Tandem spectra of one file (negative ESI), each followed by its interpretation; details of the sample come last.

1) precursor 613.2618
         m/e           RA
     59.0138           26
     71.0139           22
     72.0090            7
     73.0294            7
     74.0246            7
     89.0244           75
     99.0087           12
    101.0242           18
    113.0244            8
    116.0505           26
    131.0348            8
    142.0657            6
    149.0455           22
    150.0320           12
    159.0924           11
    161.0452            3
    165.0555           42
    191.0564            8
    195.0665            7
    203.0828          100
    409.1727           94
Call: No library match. Ranked ion formulas (unconfirmed): C28H41N2O13- (score 0.64, explains 94%). The first would be C28H42N2O13 as [M-H]-. Assuming C28H41N2O13-: main product ions: 409.1727 C17H29O11-, 203.0828 C11H11N2O2-, 195.0665 C10H11O4-, 191.0564 C7H11O6-, 165.0555 C9H9O3-, 159.0924 C10H11N2-, 149.0455 C5H9O5-, 142.0657 C10H8N-, 131.0348 C5H7O4-, 116.0505 C8H6N-, 113.0244 C5H5O3-, 101.0242 C4H5O3-, 99.0087 C4H3O3-, 89.0244 C3H5O3-, 74.0246 C2H4NO2-, 73.0294 C3H5O2-, 72.0090 C2H2NO2-, 71.0139 C3H3O2-, 59.0138 C2H3O2-. Energy setting: 27.5.

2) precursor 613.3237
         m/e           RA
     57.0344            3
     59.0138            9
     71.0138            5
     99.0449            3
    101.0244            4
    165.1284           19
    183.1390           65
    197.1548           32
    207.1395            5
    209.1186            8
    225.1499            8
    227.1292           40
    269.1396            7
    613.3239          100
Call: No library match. Ranked ion formulas (unconfirmed): C31H49O12- (score 0.77, explains 98%). Assuming C31H49O12-: assigned ions: 269.1396 C14H21O5-, 227.1292 C12H19O4-, 225.1499 C13H21O3-, 209.1186 C12H17O3-, 207.1395 C13H19O2-, 197.1548 C12H21O2-, 183.1390 C11H19O2-, 165.1284 C11H17O-, 101.0244 C4H5O3-, 99.0449 C5H7O2-, 71.0138 C3H3O2-, 59.0138 C2H3O2-, 57.0344 C3H5O-. Energy setting: 27.5.

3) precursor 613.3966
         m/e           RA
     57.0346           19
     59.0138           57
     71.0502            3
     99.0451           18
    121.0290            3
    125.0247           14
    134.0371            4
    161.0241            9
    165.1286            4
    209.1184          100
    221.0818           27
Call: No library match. No confident formula. By mass alone: 125.0247 C6H5O3-, 99.0451 C5H7O2-, 59.0138 C2H3O2-, 57.0346 C3H5O-. Energy setting: 27.5.

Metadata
Species named by the depositors: Astragalus membranaceus
Acquired on: Q Exactive
Dataset: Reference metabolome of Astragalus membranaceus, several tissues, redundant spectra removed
